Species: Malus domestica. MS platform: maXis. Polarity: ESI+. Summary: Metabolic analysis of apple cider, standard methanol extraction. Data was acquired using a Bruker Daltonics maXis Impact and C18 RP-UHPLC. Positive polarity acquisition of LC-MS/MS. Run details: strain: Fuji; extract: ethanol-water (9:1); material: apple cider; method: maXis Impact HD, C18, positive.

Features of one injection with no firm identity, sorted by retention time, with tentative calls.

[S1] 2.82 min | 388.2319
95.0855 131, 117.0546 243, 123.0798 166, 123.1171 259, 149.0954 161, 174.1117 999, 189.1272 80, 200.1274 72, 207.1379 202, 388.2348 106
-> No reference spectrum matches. Candidate ion formulas, none certain: C19H34NO7+ (score 0.71, explains 83%). Small ions: 123.1171 C9H15+, 117.0546 C5H9O3+, 95.0855 C7H11+.

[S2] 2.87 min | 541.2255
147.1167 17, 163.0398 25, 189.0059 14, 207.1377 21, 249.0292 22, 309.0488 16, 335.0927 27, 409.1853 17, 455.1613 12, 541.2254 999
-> Tentative composition C24H38NaO12+. This scan alone may not settle the call.

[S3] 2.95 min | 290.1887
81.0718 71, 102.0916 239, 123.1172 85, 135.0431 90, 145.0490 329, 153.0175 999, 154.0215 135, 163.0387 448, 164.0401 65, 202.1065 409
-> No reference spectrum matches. Formula: undetermined. Small ions: 123.1172 C9H15+, 102.0916 C5H12NO+.

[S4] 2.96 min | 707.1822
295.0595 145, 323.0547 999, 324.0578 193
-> Tentative composition C32H35O18+. Estimated probability 0.80.

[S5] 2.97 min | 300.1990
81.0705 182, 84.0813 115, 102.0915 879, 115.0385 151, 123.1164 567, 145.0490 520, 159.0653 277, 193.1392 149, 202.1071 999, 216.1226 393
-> Probably not a sample metabolite as such: magnesium adduct ion, MgC12H31NO4Na+. Estimated probability 0.56.

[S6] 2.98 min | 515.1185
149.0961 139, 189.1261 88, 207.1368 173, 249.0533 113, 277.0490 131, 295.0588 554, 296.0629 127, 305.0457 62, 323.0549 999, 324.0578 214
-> Ion C25H23O12+, likely [M+H]+ of C25H22O12; structure open. Estimated probability 0.79.

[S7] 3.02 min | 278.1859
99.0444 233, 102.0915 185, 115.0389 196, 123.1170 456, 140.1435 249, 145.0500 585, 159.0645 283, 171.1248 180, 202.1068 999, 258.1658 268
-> Tentative composition C15H24N3O2+. This scan alone may not settle the call. Some main peaks are unassigned, so the spectrum may be mixed.

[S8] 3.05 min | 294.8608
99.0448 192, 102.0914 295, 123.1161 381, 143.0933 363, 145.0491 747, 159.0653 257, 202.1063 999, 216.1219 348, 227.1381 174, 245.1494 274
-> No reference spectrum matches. Formula: undetermined.

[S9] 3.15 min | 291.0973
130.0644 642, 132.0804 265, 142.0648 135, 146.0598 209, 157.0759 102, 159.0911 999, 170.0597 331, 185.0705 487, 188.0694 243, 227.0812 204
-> Tentatively Malonyltryptophan, O=C(O)CC(=O)NC(Cc1c[nH]c2ccccc12)C(=O)O (C14H14N2O5, [M+H]+). Class: Carboxylic acids and derivatives. Estimated probability 0.66.
Ranked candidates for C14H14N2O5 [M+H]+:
- Malonyltryptophan, O=C(O)CC(=O)NC(Cc1c[nH]c2ccccc12)C(=O)O 0.66
- not listed 0.34

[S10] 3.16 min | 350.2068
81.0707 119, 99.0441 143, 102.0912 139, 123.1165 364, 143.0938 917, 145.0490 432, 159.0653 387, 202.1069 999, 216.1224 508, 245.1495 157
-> Ion C18H28N3O4+, likely [M+H]+ of C18H27N3O4; structure open. This scan alone may not settle the call. Estimated probability 0.77.

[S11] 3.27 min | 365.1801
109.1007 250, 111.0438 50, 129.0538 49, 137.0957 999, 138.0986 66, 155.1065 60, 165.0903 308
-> Ion C16H29O9+, likely [M+H]+ of C16H28O9; structure open. Estimated probability 0.89.
Ranked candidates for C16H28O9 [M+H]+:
- CC(=CCCC(C)CC(=O)O)C(=O)OCC(O)C(O)C(O)C(O)CO (in silico) 0.12
- not listed 0.88

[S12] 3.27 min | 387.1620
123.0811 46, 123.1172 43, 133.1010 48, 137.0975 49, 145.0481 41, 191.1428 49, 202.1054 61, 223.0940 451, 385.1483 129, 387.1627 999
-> Ion C16H28NaO9+, likely [M+Na]+ of C16H28O9; structure open. This ion alone may not settle the call. Estimated probability 0.84.

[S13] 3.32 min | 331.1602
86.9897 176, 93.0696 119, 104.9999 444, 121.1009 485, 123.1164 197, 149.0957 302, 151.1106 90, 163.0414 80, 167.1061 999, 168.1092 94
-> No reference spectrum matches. Formula: undetermined. Small ions: 123.1164 C9H15+, 121.1009 C9H13+, 93.0696 C7H9+.

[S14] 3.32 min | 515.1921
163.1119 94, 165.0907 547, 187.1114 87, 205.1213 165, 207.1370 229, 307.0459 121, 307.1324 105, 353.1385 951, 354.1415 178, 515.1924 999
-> Tentative composition C22H36NaO10S+. Estimated probability 0.64.

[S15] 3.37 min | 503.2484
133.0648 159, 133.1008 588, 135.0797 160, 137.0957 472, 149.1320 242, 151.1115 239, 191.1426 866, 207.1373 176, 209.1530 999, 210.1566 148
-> Tentatively CC1=C(C=CC(C)OC2OC(COC3OCC(O)C(O)C3O)C(O)C(O)C2O)C(C)(C)CC(=O)C1 or a related isomer (C24H38O11, [M+H]+). Class: Fatty Acyls. Estimated probability 0.50.
Ranked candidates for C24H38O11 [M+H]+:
- CC1=C(C=CC(C)OC2OC(COC3OCC(O)C(O)C3O)C(O)C(O)C2O)C(C)(C)CC(=O)C1 0.25
- CC1=CC(=O)CC(C)(C)C1C=CC(C)OC1OC(COC2OC(CO)C(O)C2O)C(O)C(O)C1O 0.07
- CC1=C(C=CC(C)OC2OC(CO)C(O)C(O)C2OC2OCC(O)(CO)C2O)C(C)(C)CC(=O)C1 0.05
- 3-Oxo-alpha-ionol 9-[apiosyl-(1->6)-glucoside], CC1=CC(=O)CC(C)(C)C1C=CC(C)OC1OC(COC2OCC(O)(CO)C2O)C(O)C(O)C1O 0.03
- not listed 0.60
